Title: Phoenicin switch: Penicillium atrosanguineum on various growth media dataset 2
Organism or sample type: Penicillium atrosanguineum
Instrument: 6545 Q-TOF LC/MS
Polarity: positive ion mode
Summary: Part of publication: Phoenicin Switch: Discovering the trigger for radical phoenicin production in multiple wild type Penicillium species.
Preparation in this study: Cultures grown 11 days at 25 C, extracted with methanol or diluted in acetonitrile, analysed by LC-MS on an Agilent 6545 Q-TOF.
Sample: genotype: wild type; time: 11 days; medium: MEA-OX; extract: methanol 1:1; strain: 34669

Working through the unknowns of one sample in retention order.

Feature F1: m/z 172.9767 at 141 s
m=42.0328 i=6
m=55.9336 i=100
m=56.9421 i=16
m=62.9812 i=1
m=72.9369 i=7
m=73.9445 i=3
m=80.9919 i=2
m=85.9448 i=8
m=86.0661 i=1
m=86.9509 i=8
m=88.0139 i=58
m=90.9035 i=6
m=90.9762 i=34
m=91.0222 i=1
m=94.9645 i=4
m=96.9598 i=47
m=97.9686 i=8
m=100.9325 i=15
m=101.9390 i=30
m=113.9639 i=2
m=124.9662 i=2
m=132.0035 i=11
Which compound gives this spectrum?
Likely inorganic or metal-containing ion. (p = 0.80)

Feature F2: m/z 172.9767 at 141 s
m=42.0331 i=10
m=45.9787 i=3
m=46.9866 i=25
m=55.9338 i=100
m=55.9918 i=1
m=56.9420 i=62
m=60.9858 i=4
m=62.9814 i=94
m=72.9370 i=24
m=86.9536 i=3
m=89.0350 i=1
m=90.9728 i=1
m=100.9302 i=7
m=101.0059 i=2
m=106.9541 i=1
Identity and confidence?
Likely inorganic or metal-containing ion. (p = 0.80)

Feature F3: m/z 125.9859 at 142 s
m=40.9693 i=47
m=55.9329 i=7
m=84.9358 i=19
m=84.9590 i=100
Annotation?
Likely inorganic or metal-containing ion. (p = 0.80)

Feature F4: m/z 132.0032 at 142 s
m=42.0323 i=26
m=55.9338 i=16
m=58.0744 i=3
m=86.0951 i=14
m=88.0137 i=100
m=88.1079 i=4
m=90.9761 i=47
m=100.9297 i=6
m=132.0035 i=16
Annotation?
Likely salt cluster ion: C3H4NO2Na2+. This scan alone may not settle the call. (p = 0.95)

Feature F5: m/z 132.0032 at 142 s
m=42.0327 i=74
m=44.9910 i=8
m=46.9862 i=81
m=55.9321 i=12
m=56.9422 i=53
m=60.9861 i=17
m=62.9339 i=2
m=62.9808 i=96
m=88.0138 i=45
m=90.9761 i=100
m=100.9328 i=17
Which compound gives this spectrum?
Likely inorganic or metal-containing ion. (p = 0.80)

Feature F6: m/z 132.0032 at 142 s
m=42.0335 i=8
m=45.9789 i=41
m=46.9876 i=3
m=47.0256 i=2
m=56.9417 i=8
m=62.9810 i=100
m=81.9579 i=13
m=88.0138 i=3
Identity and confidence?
Likely inorganic or metal-containing ion. (p = 0.80)

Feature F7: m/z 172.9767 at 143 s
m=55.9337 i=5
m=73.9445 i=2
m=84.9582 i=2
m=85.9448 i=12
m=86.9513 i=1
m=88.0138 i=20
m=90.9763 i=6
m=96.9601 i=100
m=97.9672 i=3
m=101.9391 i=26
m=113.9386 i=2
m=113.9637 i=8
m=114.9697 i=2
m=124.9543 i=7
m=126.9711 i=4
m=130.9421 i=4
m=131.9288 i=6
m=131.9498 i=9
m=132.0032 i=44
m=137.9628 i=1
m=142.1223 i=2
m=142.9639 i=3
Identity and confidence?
Likely inorganic or metal-containing ion. (p = 0.80)

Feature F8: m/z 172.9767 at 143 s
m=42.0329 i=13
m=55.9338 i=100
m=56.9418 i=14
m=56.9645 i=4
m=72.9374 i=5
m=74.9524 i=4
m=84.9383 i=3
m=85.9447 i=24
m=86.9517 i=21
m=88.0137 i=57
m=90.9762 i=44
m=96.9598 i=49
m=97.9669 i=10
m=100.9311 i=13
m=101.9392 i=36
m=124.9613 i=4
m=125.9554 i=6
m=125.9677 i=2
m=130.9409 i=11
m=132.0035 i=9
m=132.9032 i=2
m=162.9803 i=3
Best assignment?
Likely inorganic or metal-containing ion. (p = 0.80)

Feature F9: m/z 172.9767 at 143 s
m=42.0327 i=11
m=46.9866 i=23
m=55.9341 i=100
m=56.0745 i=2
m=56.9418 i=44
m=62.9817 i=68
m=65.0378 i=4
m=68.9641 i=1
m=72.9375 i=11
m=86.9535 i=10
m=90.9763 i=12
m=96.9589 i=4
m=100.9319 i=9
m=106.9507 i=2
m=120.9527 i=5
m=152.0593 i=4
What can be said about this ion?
Likely inorganic or metal-containing ion. (p = 0.80)

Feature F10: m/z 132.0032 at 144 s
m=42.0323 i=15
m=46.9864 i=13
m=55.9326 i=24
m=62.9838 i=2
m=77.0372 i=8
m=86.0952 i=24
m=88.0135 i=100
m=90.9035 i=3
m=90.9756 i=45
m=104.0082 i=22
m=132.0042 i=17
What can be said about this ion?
Likely salt cluster ion: C3H4NO2Na2+. This scan alone may not settle the call. (p = 0.95)

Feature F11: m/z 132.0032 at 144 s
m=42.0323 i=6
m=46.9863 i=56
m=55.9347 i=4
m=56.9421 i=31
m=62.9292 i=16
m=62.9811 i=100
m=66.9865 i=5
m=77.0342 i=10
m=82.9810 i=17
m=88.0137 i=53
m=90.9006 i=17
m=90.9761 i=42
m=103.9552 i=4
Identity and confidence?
Likely inorganic or metal-containing ion. (p = 0.80)

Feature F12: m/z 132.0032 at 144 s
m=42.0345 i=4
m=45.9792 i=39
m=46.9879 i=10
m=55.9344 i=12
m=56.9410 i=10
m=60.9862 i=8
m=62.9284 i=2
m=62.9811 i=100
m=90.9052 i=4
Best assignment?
Likely inorganic or metal-containing ion. (p = 0.80)

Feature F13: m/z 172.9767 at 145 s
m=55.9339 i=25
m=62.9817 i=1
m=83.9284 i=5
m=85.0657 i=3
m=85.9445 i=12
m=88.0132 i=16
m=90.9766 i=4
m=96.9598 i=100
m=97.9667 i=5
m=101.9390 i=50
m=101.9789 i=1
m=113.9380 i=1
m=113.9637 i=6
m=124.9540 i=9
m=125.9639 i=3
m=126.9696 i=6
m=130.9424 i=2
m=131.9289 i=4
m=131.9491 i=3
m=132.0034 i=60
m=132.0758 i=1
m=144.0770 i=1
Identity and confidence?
Likely inorganic or metal-containing ion. (p = 0.80)

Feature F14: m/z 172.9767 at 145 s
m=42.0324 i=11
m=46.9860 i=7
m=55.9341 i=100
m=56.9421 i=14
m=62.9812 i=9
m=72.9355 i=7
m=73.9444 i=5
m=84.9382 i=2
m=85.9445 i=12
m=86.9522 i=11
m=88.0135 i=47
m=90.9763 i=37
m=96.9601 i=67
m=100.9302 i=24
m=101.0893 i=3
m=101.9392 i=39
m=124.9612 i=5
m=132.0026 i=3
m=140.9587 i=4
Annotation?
Likely inorganic or metal-containing ion. (p = 0.80)

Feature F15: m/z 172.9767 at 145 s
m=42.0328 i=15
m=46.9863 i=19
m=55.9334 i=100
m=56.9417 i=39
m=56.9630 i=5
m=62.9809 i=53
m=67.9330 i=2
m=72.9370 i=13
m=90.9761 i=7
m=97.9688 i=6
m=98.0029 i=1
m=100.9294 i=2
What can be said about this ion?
Likely inorganic or metal-containing ion. (p = 0.80)

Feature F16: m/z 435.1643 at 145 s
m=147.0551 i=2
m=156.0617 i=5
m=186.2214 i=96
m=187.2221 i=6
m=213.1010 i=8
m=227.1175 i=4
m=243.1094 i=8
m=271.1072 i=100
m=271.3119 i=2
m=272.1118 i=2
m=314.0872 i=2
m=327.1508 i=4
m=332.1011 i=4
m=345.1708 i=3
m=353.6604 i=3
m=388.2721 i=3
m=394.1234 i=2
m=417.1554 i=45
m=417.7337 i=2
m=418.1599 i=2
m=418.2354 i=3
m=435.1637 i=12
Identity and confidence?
Likely Tryptoquivaline Q, CC1(C)NC2N(C1=O)c1ccccc1C2(O)CC(C(=O)O)n1cnc2ccccc2c1=O (C23H22N4O5, [M+H]+). Likely class: Diazanaphthalenes. This scan alone may not settle the call. (p = 0.71).
Annotated peaks: m/z 435.1637 precursor | m/z 417.1554 C23H21N4O4+ | m/z 271.1072 C15H15N2O3+ | m/z 213.1010 C13H13N2O+
Possible structures for C23H22N4O5 [M+H]+ (probability): Tryptoquivaline Q, CC1(C)NC2N(C1=O)c1ccccc1C2(O)CC(C(=O)O)n1cnc2ccccc2c1=O (0.71) | none of these (0.29)

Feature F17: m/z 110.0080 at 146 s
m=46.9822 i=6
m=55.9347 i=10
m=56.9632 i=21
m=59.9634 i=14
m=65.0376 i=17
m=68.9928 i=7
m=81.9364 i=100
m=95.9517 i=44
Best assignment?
Likely inorganic or metal-containing ion. (p = 0.80)

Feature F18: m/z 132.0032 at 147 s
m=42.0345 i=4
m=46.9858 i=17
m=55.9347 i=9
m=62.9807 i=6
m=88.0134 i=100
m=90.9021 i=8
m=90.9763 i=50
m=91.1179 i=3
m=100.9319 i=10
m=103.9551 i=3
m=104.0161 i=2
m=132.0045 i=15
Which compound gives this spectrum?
Likely salt cluster ion: C3H4NO2Na2+. This scan alone may not settle the call. (p = 0.95)

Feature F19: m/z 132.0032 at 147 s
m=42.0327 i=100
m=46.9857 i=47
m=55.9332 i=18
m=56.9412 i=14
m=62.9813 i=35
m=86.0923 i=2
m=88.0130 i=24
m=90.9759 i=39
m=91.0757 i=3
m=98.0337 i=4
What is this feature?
Likely inorganic or metal-containing ion. (p = 0.80)

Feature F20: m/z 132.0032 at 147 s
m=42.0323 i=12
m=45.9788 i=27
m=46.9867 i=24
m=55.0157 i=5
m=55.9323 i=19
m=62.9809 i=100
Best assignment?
Likely inorganic or metal-containing ion. (p = 0.80)

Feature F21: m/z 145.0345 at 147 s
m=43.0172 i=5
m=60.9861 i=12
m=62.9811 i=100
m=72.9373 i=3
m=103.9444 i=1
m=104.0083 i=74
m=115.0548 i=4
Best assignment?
Likely inorganic or metal-containing ion. This scan alone may not settle the call. (p = 0.70)

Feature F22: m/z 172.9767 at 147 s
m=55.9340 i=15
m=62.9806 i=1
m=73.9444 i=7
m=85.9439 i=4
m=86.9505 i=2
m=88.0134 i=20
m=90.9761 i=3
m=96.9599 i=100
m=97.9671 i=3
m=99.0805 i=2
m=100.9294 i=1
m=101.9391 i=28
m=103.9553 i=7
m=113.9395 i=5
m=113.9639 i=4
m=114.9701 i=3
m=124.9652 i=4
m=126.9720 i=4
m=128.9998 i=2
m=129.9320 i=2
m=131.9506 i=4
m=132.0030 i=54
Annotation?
Likely inorganic or metal-containing ion. (p = 0.80)
